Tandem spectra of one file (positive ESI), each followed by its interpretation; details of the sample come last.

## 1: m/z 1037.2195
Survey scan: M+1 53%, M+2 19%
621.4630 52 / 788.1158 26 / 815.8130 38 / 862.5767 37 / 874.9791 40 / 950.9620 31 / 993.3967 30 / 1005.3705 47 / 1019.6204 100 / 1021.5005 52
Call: Best ion formula, uncertain: C48H45O26+. Much of the strong signal is not assigned to this ion. RT 50.0 min. Collision energy 35.

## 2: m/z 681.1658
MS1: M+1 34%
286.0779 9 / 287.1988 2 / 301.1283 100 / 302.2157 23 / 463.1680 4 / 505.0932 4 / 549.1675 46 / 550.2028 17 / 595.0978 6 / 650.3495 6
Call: Best ion formula, uncertain: C30H33O18+. This scan alone may not settle the call. RT 48.8 min. Collision energy 35.
Annotated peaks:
- m/z 301.1283 C14H21O7+
Chance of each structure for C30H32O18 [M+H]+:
- Chrysoeriol 7-O-(6''-malonyl-apiosyl-glucoside), COc1cc(-c2cc(=O)c3c(O)cc(OC4OC(COC(=O)CC(=O)O)C(O)C(O)C4OC4OCC(O)(CO)C4O)cc3o2)ccc1O 0.25
- none of these 0.75

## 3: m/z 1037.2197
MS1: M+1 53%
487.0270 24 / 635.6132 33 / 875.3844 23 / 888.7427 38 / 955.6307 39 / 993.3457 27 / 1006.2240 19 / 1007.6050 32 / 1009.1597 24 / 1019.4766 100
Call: Best ion formula, uncertain: C48H45O26+. This scan alone may not settle the call. Much of the strong signal is not assigned to this ion. RT 50.0 min. Collision energy 35.

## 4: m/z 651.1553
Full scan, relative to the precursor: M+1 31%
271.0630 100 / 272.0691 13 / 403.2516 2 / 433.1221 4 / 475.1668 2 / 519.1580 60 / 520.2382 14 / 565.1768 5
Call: Ion formula C29H31O17+; adduct and structure open. This scan alone may not settle the call. Much of the strong signal is not assigned to this ion. RT 49.8 min. Collision energy 35.

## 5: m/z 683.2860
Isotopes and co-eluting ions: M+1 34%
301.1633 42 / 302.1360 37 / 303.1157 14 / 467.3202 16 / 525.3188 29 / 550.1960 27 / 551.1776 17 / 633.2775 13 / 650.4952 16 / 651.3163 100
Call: Ranked ion formulas (unconfirmed): C39H41F2N4O3S+ (score 0.17, explains 86%). RT 49.3 min. Collision energy 35.

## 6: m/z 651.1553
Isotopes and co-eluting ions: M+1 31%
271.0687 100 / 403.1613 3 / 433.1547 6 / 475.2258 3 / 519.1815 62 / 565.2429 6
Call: Ion formula C29H31O17+; adduct and structure open. This scan alone may not settle the call. RT 50.0 min. Collision energy 35.

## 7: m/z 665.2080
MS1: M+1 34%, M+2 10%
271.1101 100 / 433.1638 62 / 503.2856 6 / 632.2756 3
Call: Best ion formula, uncertain: C31H37O16+. This scan alone may not settle the call. RT 49.4 min. Collision energy 35.

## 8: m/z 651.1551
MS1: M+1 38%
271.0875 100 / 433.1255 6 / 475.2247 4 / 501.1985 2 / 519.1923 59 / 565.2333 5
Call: Ion formula C29H31O17+; adduct and structure open. This scan alone may not settle the call. Much of the strong signal is not assigned to this ion. RT 50.0 min. Collision energy 35.

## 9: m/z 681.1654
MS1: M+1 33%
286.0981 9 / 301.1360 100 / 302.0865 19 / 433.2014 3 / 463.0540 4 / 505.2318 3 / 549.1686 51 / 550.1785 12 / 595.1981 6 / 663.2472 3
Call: Best ion formula, uncertain: C30H33O18+. This scan alone may not settle the call. Much of the strong signal is not assigned to this ion. RT 49.4 min. Collision energy 35.

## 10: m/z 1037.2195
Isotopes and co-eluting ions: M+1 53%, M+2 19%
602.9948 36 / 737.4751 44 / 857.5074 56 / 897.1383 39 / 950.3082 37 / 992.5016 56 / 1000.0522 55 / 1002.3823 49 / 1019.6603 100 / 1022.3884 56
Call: Best ion formula, uncertain: C48H45O26+. Much of the strong signal is not assigned to this ion. RT 50.0 min. Collision energy 35.

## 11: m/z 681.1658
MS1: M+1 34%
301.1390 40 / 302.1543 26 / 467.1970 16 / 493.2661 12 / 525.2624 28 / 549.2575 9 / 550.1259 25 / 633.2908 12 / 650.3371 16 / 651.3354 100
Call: Best ion formula, uncertain: C30H33O18+. This scan alone may not settle the call. Much of the strong signal is not assigned to this ion. RT 48.8 min. Collision energy 35.

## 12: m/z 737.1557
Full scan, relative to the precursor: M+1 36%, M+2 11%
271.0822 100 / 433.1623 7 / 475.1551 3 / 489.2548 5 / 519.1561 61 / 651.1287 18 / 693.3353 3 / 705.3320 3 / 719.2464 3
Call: Ranked ion formulas (unconfirmed): C24H39N2O20P2+ (score 0.23, explains 82%). RT 49.1 min. Collision energy 35.

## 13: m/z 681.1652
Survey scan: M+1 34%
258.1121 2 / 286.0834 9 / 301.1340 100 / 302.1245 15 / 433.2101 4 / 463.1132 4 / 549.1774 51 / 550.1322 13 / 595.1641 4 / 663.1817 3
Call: Best ion formula, uncertain: C30H33O18+. This scan alone may not settle the call. Much of the strong signal is not assigned to this ion. RT 49.2 min. Collision energy 35.

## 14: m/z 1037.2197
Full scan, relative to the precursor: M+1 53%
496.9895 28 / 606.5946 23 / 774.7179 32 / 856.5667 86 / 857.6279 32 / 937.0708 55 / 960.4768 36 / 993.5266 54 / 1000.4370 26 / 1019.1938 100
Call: Best ion formula, uncertain: C48H45O26+. This scan alone may not settle the call. Much of the strong signal is not assigned to this ion. RT 50.0 min. Collision energy 35.

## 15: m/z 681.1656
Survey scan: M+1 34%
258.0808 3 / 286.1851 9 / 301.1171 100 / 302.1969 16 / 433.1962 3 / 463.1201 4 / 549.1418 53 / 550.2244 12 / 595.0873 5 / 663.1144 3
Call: Best ion formula, uncertain: C30H33O18+. This scan alone may not settle the call. Much of the strong signal is not assigned to this ion. RT 49.3 min. Collision energy 35.

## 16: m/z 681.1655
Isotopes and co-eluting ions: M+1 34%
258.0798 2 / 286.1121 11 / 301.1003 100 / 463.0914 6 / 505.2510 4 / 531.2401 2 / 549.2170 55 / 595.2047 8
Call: Best ion formula, uncertain: C30H33O18+. This scan alone may not settle the call. RT 48.8 min. Collision energy 35.
Annotated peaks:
- m/z 463.0914 C14H23O17+
- m/z 301.1003 C24H13+
Chance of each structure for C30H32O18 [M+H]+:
- Chrysoeriol 7-O-(6''-malonyl-apiosyl-glucoside), COc1cc(-c2cc(=O)c3c(O)cc(OC4OC(COC(=O)CC(=O)O)C(O)C(O)C4OC4OCC(O)(CO)C4O)cc3o2)ccc1O 0.25
- none of these 0.75

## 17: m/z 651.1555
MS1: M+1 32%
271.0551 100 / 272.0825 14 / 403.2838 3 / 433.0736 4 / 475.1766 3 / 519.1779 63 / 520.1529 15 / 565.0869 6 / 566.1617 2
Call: Best ion formula, uncertain: C29H31O17+. RT 49.9 min. Collision energy 35.
Annotated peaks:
- m/z 272.0825 C19H12O2+•
Chance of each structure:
- O=C(O)CC(=O)OCC1(O)COC(OC2C(Oc3cc(O)c4c(=O)cc(-c5ccc(O)cc5)oc4c3)OC(CO)C(O)C2O)C1O as [M+H]+ 0.04
- Malonylapiin, O=C(O)CC(=O)OCC1OC(Oc2cc(O)c3c(=O)cc(-c4ccc(O)cc4)oc3c2)C(OC2OCC(O)(CO)C2O)C(O)C1O as [M+H]+ 0.04
- O=C(O)CC(=O)OCC1OC(Oc2cc3c(O)cc(O)cc3[o+]c2-c2ccc(O)cc2)C(OC2OCC(O)C(O)C2O)C(O)C1O as [M]+ 0.03
- none of these 0.89

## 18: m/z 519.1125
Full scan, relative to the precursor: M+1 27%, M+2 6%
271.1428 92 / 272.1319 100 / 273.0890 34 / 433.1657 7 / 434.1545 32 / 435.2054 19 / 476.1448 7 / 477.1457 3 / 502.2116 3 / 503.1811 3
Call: Best ion formula, uncertain: C24H23O13+. This scan alone may not settle the call. Much of the strong signal is not assigned to this ion. RT 50.0 min. Collision energy 35.

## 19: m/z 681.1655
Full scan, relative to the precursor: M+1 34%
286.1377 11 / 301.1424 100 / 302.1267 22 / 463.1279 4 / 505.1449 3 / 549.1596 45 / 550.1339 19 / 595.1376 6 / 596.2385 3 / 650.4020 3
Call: Best ion formula, uncertain: C30H33O18+. This scan alone may not settle the call. RT 48.8 min. Collision energy 35.
Annotated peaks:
- m/z 550.1339 C25H26O14+•
- m/z 549.1596 C26H29O13+
- m/z 301.1424 C18H21O4+
Chance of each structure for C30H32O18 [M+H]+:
- Chrysoeriol 7-O-(6''-malonyl-apiosyl-glucoside), COc1cc(-c2cc(=O)c3c(O)cc(OC4OC(COC(=O)CC(=O)O)C(O)C(O)C4OC4OCC(O)(CO)C4O)cc3o2)ccc1O 0.25
- none of these 0.75

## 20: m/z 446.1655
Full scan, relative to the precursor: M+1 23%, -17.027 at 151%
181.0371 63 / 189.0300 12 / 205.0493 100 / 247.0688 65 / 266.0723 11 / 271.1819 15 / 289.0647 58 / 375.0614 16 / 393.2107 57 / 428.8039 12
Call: Ranked ion formulas (unconfirmed): C16H30N3NaO8P+ (score 0.25, explains 74%). RT 48.6 min. Collision energy 35.

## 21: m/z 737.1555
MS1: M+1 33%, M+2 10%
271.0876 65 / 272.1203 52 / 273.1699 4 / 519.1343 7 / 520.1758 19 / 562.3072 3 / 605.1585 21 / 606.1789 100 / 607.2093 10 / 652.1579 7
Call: Ranked ion formulas (unconfirmed): C24H39N2O20P2+ (score 0.13, explains 87%). RT 49.8 min. Collision energy 35.

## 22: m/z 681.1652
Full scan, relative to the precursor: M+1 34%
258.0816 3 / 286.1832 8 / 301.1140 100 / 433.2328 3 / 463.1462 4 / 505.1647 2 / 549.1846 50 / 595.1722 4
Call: Ion C30H33O18+, likely [M+H]+ of C30H32O18; structure open. This scan alone may not settle the call. RT 49.2 min. Collision energy 35.
Annotated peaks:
- m/z 301.1140 C10H21O10+
Chance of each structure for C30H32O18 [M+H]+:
- Chrysoeriol 7-O-(6''-malonyl-apiosyl-glucoside), COc1cc(-c2cc(=O)c3c(O)cc(OC4OC(COC(=O)CC(=O)O)C(O)C(O)C4OC4OCC(O)(CO)C4O)cc3o2)ccc1O 0.10
- none of these 0.90

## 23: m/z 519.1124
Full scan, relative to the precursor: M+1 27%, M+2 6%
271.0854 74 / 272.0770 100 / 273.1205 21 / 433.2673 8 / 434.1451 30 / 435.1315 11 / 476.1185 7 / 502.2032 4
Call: Best ion formula, uncertain: C24H23O13+. This scan alone may not settle the call. Much of the strong signal is not assigned to this ion. RT 50.0 min. Collision energy 35.

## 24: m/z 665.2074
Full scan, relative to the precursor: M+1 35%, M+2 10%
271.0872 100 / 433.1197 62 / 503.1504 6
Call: Best ion formula, uncertain: C31H37O16+. This scan alone may not settle the call. Much of the strong signal is not assigned to this ion. RT 49.6 min. Collision energy 35.

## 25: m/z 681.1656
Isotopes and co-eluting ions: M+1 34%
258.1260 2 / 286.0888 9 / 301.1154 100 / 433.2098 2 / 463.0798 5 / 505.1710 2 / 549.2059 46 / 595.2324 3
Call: Best ion formula, uncertain: C30H33O18+. This scan alone may not settle the call. RT 49.3 min. Collision energy 35.

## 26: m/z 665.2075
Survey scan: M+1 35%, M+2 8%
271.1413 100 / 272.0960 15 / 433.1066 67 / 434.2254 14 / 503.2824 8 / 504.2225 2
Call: Best ion formula, uncertain: C31H37O16+. This scan alone may not settle the call. RT 49.5 min. Collision energy 35.

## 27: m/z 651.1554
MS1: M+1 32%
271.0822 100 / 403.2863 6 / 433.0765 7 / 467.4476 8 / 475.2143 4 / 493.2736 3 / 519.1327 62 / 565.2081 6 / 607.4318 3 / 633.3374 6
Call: Ranked ion formulas (unconfirmed): C21H37N2O17P2+ (score 0.22, explains 60%). RT 49.0 min. Collision energy 35.

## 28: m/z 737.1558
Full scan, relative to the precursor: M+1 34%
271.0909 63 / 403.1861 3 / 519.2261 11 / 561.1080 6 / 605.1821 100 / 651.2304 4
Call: Ranked ion formulas (unconfirmed): C24H39N2O20P2+ (score 0.21, explains 89%). RT 50.1 min. Collision energy 35.

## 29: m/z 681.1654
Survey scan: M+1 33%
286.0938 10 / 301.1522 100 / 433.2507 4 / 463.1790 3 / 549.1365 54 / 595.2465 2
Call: Best ion formula, uncertain: C30H33O18+. This scan alone may not settle the call. RT 49.1 min. Collision energy 35.

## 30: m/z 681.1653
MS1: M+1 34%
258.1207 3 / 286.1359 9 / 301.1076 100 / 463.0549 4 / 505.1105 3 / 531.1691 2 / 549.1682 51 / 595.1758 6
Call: Ranked ion formulas (unconfirmed): C24H34N4O17P+ (score 0.11, explains 100%). RT 48.7 min. Collision energy 35.

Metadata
Listed for the study as a whole: Petroselinum crispum, blank sample
Mass spectrometer: LTQ-FT (Thermo Fisher Scientific)
Sample: organism: Petroselinum crispum; tissue: shoot; cultivar: Paramount; treatment: cultivation shelf grown, 15N labeled
Title: LC-MS analysis of parsley
